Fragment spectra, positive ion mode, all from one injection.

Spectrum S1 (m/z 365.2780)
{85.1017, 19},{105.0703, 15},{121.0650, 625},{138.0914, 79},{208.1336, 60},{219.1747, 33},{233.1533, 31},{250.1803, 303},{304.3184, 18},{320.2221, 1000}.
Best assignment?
Small ions: 138.0914 C8H12NO+, 121.0650 C8H9O+. Ranked ion formulas (unconfirmed): C21H37N2O3+ 0.47. RT = 398 s

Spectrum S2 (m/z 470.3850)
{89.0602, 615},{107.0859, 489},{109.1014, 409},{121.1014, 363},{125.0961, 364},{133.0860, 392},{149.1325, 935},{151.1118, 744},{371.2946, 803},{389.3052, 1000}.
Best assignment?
Small ions: 151.1118 C10H15O+, 149.1325 C11H17+, 133.0860 C6H13O3+, 125.0961 C8H13O+, 121.1014 C9H13+, 109.1014 C8H13+, 107.0859 C8H11+, 89.0602 C4H9O2+. RT = 386 s

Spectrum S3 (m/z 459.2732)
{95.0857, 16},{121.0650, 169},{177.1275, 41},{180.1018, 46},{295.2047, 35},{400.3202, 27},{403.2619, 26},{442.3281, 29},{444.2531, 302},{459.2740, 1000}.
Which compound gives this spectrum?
Small ions: 121.0650 C8H9O+, 95.0857 C7H11+. RT = 442 s

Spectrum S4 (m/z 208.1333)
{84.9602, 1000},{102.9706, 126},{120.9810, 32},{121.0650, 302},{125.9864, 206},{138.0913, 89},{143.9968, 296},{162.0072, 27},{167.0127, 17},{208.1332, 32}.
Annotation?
Best ion formula, uncertain: C12H18NO2+. The call may need more than this one scan. Some main peaks are unassigned, so the spectrum may be mixed. RT = 569 s

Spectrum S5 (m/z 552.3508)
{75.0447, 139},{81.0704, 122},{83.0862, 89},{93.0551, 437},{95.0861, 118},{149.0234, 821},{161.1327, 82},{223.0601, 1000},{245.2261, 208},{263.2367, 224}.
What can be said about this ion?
Best ion formula, uncertain: C30H50NO8+. This ion alone may not settle the call. Confidence 0.63. RT = 422 s.
Peaks: 75.0447 = C3H7O2+; 81.0704 = C6H9+; 83.0862 = C6H11+; 93.0551 = C3H9O3+; 95.0861 = C7H11+; 149.0234 = C8H5O3+; 161.1327 = C12H17+; 223.0601 = C11H11O5+; 245.2261 = C18H29+; 263.2367 = C18H31O+

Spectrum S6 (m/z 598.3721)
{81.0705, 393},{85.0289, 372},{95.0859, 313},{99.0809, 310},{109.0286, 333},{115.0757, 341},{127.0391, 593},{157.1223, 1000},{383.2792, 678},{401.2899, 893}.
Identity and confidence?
Small ions: 157.1223 C9H17O2+, 127.0391 C6H7O3+, 115.0757 C6H11O2+, 109.0286 C6H5O2+, 99.0809 C6H11O+, 95.0859 C7H11+, 85.0289 C4H5O2+, 81.0705 C6H9+. Ranked ion formulas (unconfirmed): C28H57NO10P+ 0.43; C35H52NO7+ 0.15. RT = 396 s

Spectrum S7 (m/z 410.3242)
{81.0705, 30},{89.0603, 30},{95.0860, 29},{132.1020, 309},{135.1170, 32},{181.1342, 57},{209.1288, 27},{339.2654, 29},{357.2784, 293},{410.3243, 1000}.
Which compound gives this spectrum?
Best ion formula, uncertain: C24H44NO4+. This scan alone may not settle the call. Confidence 0.81. RT = 376 s.
Peaks: 81.0705 = C6H9+; 95.0860 = C7H11+; 132.1020 = C6H14NO2+; 135.1170 = C10H15+; 357.2784 = C24H37O2+ loss of 2 H2O + NH3; 410.3243 = C24H44NO4+ precursor
Candidates for C24H40O4 [M+NH4]+, with the chance of each: Hyodeoxycholic acid, CC(CCC(=O)O)C1CCC2C3CC(O)C4CC(O)CCC4(C)C3CCC12C: 8%; Deoxycholic acid, CC(CCC(=O)O)C1CCC2C3CCC4CC(O)CCC4(C)C3CC(O)C12C: 3%; Isodeoxycholic acid, CC(CCC(=O)O)C1CCC2C3C(O)CC4CCCCC4(C)C3CC(O)C12C: 3%; not listed: 86%

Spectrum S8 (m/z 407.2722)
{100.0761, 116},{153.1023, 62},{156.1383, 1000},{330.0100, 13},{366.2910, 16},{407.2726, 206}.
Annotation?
Ranked ion formulas (unconfirmed): C23H39N2O2S+ 0.78. If right, neutral C23H38N2O2S, [M+H]+. Under C23H39N2O2S+: fragment formulas: 156.1383 C9H18NO+, 153.1023 C8H13N2O+, 100.0761 C5H10NO+. RT = 462 s

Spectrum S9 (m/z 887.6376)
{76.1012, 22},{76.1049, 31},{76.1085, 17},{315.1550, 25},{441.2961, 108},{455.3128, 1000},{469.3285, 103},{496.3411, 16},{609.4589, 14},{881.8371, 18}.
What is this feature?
Best ion formula, uncertain: C54H88NaO8+. Confidence 0.52. RT = 530 s.
Peaks: 441.2961 = C26H42NaO4+; 455.3128 = C27H44NaO4+; 469.3285 = C28H46NaO4+

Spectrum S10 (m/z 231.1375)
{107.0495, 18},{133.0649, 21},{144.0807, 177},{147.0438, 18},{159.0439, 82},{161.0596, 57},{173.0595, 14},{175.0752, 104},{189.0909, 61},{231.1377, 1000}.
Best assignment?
Likely formula C15H18O2 ([M+H]+, ion C15H19O2+). Confidence 0.77. RT = 412 s.
Peaks: 107.0495 = C7H7O+; 133.0649 = C9H9O+ loss of C6H10O; 147.0438 = C9H7O2+ loss of C6H12; 159.0439 = C10H7O2+ loss of C5H12; 161.0596 = C10H9O2+ loss of C5H10; 173.0595 = C11H9O2+ loss of C4H10; 175.0752 = C11H11O2+ loss of C4H8; 189.0909 = C12H13O2+ loss of C3H6; 231.1377 = C15H19O2+ precursor
Candidates for C15H18O2 [M+H]+, with the chance of each: 3-hexylchromen-2-one, CCCCCCc1cc2ccccc2oc1=O: 44%; not listed: 56%

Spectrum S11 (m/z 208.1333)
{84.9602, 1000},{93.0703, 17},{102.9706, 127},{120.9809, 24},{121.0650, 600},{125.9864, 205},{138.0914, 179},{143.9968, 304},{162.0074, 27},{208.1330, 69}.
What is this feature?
Composition C12H18NO2+; not identified further. Some main peaks are unassigned, so the spectrum may be mixed. RT = 608 s

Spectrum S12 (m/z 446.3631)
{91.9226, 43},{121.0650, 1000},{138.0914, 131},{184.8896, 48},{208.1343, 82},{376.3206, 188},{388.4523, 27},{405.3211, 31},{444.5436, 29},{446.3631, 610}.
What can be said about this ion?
[M+H]+ of C28H47NO3; a weak lead is PABA-C21:0, CCCCCCCCCCCCCCCCCCCCC(=O)Nc1ccc(C(=O)O)cc1 or something close to it. Confidence 0.57. RT = 476 s.
Peaks: 121.0650 = C8H9O+; 138.0914 = C8H12NO+; 208.1343 = C12H18NO2+; 376.3206 = C24H42NO2+ loss of C4H6O; 446.3631 = C28H48NO3+ precursor
Candidates for C28H47NO3 [M+H]+, with the chance of each: PABA-C21:0, CCCCCCCCCCCCCCCCCCCCC(=O)Nc1ccc(C(=O)O)cc1: 57%; 22-anilino-22-oxodocosanoic acid, O=C(O)CCCCCCCCCCCCCCCCCCCCC(=O)Nc1ccccc1: 4%; not listed: 39%

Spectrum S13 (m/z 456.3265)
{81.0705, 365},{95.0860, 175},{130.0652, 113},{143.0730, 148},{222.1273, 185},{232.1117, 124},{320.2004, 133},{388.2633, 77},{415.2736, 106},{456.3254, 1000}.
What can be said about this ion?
Precursor loses C5H8 to 388.2633. Ranked ion formulas (unconfirmed): C32H42NO+ 0.81. If right, neutral C32H41NO, [M+H]+. Under C32H42NO+: fragments: 388.2633 C27H34NO+, 320.2004 C22H26NO+, 232.1117 C17H14N+, 222.1273 C16H16N+, 130.0652 C9H8N+, 95.0860 C7H11+, 81.0705 C6H9+. RT = 475 s

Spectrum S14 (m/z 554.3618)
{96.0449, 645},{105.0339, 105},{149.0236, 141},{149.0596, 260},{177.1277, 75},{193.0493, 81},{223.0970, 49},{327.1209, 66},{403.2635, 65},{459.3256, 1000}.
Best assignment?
Small ions: 96.0449 C5H6NO+. Ranked ion formulas (unconfirmed): C29H52N3O5S+ 0.09. RT = 382 s

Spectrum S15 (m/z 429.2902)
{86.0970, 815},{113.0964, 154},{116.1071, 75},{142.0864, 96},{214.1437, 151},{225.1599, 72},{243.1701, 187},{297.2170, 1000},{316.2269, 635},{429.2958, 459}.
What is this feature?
Small ions: 142.0864 C7H12NO2+, 116.1071 C6H14NO+, 113.0964 C7H13O+, 86.0970 C5H12N+. RT = 406 s

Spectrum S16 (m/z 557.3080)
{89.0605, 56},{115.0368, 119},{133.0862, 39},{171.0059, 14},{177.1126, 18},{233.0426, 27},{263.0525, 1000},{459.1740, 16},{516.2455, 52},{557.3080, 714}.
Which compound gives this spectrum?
Best ion formula, uncertain: C30H46NaO8+. Confidence 0.76. RT = 424 s.
Peaks: 115.0368 = C3H8NaO3+; 263.0525 = C11H12NaO6+; 557.3080 = C30H46NaO8+ precursor
Candidates for C30H46O8 [M+Na]+, with the chance of each: Neriifolin, COC1C(O)C(C)OC(OC2CCC3(C)C(CCC4C3CCC3(C)C(C5=CC(=O)OC5)CCC43O)C2)C1O: 39%; not listed: 61%

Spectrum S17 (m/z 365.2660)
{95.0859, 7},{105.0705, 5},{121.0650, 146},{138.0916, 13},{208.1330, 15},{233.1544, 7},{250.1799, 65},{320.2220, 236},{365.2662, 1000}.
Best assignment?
Best ion formula, uncertain: C20H38NaO4+. This ion alone may not settle the call. RT = 395 s

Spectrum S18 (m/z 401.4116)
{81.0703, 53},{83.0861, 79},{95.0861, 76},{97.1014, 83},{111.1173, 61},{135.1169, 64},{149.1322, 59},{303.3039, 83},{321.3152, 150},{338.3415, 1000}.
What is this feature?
Small ions: 149.1322 C11H17+, 135.1169 C10H15+, 111.1173 C8H15+, 97.1014 C7H13+, 95.0861 C7H11+, 83.0861 C6H11+, 81.0703 C6H9+. Ranked ion formulas (unconfirmed): C24H53N2O2+ 0.10. RT = 430 s

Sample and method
Organisms in the study include: Streptomyces, Micromonospora, Actinomadura, Verrucosispora
MS platform: Q Exactive
Study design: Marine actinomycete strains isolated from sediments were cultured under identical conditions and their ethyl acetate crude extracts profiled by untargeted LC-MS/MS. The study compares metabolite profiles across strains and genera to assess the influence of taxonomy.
This injection: extract: ethyl acetate; strain: PTE-027; material: bacterial culture crude extract; time: 7 days; method: Q Exactive, C18, positive mode; medium: medium A1
Title: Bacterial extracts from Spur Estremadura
